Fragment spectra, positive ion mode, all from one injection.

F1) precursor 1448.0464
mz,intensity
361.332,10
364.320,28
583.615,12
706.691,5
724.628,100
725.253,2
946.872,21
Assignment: Tentative composition C82H149N2O14P2+. This ion alone may not settle the call. Much of the strong signal is not assigned to this ion. Observed at 55.4 min.

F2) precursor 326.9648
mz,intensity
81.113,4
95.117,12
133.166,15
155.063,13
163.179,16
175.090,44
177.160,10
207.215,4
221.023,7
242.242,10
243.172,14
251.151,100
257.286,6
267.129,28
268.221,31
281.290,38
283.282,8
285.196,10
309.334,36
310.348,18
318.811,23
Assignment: Likely inorganic or metal-containing ion. A better scan would help confirm this. Observed at 55.5 min.

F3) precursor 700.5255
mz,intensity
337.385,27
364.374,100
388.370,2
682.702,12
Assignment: Tentative composition C39H75NO7P+. Much of the strong signal is not assigned to this ion. Observed at 55.7 min.

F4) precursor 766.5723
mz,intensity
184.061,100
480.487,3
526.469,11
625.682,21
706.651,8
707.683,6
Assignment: Probably PC 36:3, C44H82NO8P, as [M+H-H2O]+. Observed at 55.9 min.
Peak formulas, by exact mass: 184.061 C8H10NO4+

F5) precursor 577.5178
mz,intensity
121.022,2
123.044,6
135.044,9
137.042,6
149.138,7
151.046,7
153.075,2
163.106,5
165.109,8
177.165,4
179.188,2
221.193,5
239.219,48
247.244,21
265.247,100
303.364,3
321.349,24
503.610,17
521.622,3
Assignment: Tentative composition C37H69O4+. Much of the strong signal is not assigned to this ion. Observed at 56.1 min.

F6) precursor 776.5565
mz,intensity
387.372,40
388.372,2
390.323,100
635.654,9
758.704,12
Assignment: Ion formula C45H79NO7P+; adduct and structure open. A better scan would help confirm this. Observed at 56.2 min.

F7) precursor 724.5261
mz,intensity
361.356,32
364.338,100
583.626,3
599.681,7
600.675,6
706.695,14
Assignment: Ion formula C41H75NO7P+; adduct and structure open. A better scan would help confirm this. Much of the strong signal is not assigned to this ion. Observed at 56.3 min.

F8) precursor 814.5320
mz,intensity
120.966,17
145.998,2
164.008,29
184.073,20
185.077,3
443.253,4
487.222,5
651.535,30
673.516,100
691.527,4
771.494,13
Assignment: Tentative composition C45H78NNaO8P+. Likely class: Glycerophospholipids. Observed at 56.3 min.
Peak formulas, by exact mass: 771.494 C43H73NaO8P+ (C2H5N lost); 487.222 C25H37NaO6P+; 164.008 C2H8NNaO4P+

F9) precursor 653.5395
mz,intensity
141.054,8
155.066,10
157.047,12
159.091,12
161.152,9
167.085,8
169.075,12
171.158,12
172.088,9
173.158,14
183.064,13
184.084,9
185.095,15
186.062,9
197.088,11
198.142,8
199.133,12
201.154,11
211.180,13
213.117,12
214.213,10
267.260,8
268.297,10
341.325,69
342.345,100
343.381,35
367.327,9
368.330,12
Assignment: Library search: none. No formula scored well. Fragments with one fitting formula: 159.091 C10H11N2+. Observed at 56.4 min.

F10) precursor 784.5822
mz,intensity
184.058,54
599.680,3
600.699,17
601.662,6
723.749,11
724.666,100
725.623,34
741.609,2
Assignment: Tentative composition C44H83NO8P+. Much of the strong signal is not assigned to this ion. Observed at 56.5 min.

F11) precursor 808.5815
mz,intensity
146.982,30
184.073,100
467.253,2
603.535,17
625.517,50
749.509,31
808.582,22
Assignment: Tentative composition C44H84NNaO8P+. A better scan would help confirm this. Observed at 56.5 min.
Peak formulas, by exact mass: 808.582 C44H84NNaO8P+ precursor; 749.509 C41H75NaO8P+ (C3H9N lost); 603.535 C39H71O4+; 146.982 C2H5NaO4P+

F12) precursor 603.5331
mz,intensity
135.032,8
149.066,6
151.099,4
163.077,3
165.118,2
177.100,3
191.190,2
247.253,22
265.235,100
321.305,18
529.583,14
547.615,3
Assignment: Ion formula C39H71O4+; adduct and structure open. A better scan would help confirm this. Much of the strong signal is not assigned to this ion. Observed at 56.6 min.

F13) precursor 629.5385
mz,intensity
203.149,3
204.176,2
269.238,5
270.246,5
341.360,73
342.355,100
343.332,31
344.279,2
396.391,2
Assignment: Tentative composition C41H71O4+. What was isolated is the M+2 isotope of that ion. Observed at 56.8 min.

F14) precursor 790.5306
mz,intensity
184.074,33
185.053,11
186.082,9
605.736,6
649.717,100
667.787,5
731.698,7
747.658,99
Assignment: Tentative composition C43H78NNaO8P+. A better scan would help confirm this. Much of the strong signal is not assigned to this ion. Observed at 57.0 min.

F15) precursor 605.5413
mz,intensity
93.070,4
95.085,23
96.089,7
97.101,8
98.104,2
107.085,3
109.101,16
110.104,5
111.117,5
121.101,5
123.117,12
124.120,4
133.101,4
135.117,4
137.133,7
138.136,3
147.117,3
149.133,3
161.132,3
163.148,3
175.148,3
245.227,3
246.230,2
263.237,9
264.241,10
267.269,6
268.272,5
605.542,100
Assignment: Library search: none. Candidate ion formulas, none certain: C39H74O2P+ (score 0.76, explains 76%). If right, neutral C39H73O2P, [M+H]+. Fragments with one fitting formula: 163.148 C12H19+, 161.132 C12H17+, 149.133 C11H17+, 147.117 C11H15+, 137.133 C10H17+, 135.117 C10H15+, 133.101 C10H13+, 123.117 C9H15+, 121.101 C9H13+, 111.117 C8H15+, 109.101 C8H13+, 107.085 C8H11+, 97.101 C7H13+, 95.085 C7H11+, 93.070 C7H9+. Observed at 57.2 min.

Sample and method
Organism or sample type: Papio anubis
Acquired on: LTQ Orbitrap Velos (Thermo Scientific)
Study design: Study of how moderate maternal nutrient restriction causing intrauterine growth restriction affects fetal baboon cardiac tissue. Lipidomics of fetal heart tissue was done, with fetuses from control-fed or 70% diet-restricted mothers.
Material: fetal cardiac tissue
Title: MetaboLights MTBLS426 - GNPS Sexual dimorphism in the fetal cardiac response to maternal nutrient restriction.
